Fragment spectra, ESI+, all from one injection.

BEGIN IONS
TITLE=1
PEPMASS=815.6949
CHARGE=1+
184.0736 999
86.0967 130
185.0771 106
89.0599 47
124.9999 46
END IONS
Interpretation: Tentatively the lipid SM 42:2;O2 (C47H93N2O6P, [M+H]+). The selected precursor is its M+2 isotope peak. Confidence 0.61. Retention 385 s.

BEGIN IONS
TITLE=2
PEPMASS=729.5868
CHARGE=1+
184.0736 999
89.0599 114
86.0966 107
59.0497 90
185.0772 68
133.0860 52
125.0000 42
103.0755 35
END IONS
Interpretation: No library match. Formula: undetermined. Fragments with one fitting formula: 133.0860 C6H13O3+, 89.0599 C4H9O2+, 86.0966 C5H12N+. Retention 394 s.

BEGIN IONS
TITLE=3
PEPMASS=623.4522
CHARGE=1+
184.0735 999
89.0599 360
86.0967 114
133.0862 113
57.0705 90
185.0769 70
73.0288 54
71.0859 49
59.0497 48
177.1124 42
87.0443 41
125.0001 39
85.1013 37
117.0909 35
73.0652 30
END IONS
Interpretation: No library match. Formula: undetermined. Fragments with one fitting formula: 133.0862 C6H13O3+, 89.0599 C4H9O2+, 86.0967 C5H12N+, 73.0288 C3H5O2+. Commonly read as 89.0599 (polyethylene glycol unit), though other structures fit. Retention 398 s.

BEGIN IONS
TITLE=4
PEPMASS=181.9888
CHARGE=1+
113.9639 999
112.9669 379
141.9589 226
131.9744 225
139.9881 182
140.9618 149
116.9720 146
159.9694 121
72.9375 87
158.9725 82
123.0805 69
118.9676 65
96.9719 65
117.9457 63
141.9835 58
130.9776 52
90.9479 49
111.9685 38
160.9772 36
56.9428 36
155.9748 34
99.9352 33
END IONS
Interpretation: Reads as inorganic or metal-containing ion. Confidence 0.80. Retention 406 s.

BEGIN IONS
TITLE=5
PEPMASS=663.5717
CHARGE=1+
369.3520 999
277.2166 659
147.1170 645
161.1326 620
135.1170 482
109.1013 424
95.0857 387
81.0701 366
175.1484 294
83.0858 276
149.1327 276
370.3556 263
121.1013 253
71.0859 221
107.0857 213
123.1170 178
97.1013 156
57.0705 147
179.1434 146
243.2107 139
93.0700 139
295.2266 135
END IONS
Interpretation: [M+H]+ of C45H74O3; a weak lead is CCCc1oc(CCCCCCCCC(=O)OC2CCC3(C)C(=CCC4C3CCC3(C)C(C(C)CCCC(C)C)CCC43)C2)c(C)c1C or something close to it. Likely class: Steroids and steroid derivatives. Confidence 0.52. Retention 486 s.
Fragment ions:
57.0705 = C4H9+
71.0859 = C5H11+
81.0701 = C6H9+
83.0858 = C6H11+
93.0700 = C7H9+
95.0857 = C7H11+
97.1013 = C7H13+
107.0857 = C8H11+
109.1013 = C8H13+
121.1013 = C9H13+
123.1170 = C9H15+
135.1170 = C10H15+
147.1170 = C11H15+
149.1327 = C11H17+
161.1326 = C12H17+
175.1484 = C13H19+
179.1434 = C12H19O+
243.2107 = C18H27+
277.2166 = C18H29O2+
295.2266 = C18H31O3+
369.3520 = C27H45+

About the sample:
Organism: Mus musculus
MS platform: Q Exactive
Preparation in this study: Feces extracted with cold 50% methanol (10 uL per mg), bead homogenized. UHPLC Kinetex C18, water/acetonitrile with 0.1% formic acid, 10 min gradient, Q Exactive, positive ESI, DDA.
Method: C18 positive mode DDA Q Exactive
Material: serum
Title: Maternal Infant Mouse Antibiotics
Keywords: antibiotics, milk
Repository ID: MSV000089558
